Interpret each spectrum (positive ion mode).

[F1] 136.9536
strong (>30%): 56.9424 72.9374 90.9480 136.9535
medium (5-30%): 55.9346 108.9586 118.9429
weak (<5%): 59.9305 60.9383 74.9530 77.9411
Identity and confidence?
Reads as inorganic or metal-containing ion. Retention time: 1.1 min.

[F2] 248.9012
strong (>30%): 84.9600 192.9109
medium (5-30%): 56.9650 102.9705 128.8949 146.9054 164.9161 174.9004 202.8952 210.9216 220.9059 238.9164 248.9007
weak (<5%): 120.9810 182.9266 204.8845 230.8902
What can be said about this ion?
Reads as inorganic or metal-containing ion. Retention time: 1.1 min.

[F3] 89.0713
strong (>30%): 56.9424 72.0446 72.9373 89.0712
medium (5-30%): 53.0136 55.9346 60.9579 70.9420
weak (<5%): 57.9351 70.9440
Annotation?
Reads as inorganic or metal-containing ion. Retention time: 1.1 min.

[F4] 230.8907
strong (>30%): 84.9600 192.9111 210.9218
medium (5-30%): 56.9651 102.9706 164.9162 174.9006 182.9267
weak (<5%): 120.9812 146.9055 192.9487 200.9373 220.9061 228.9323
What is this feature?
Reads as inorganic or metal-containing ion. Retention time: 1.1 min.

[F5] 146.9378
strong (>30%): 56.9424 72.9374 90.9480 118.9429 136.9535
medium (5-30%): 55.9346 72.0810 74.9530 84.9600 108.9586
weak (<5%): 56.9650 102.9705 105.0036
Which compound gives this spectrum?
Reads as inorganic or metal-containing ion. Retention time: 1.1 min.

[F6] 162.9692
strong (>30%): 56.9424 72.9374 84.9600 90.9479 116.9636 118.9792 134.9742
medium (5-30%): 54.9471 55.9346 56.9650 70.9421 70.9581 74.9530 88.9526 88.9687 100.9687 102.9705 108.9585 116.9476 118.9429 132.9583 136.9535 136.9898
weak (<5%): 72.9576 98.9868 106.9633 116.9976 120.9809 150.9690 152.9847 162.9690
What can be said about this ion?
Reads as inorganic or metal-containing ion. Retention time: 1.1 min.

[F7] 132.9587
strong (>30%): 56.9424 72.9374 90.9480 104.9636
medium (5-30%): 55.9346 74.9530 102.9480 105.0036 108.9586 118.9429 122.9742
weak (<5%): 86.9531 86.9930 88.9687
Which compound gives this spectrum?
Reads as inorganic or metal-containing ion. Retention time: 1.1 min.

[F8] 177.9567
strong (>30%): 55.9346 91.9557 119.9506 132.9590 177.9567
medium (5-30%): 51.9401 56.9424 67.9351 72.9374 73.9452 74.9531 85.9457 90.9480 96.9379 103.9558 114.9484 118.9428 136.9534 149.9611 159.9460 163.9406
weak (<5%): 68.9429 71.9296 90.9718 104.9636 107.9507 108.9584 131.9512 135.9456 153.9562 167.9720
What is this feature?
Reads as inorganic or metal-containing ion. Retention time: 1.1 min.

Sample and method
Instrument: Orbitrap ID-X
Preparation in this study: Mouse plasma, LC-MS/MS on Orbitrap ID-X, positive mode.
Run type: pooled QC
Method: positive mode, Orbitrap ID-X
Project: Snake Metabolomics bothrops Daboia
Accession: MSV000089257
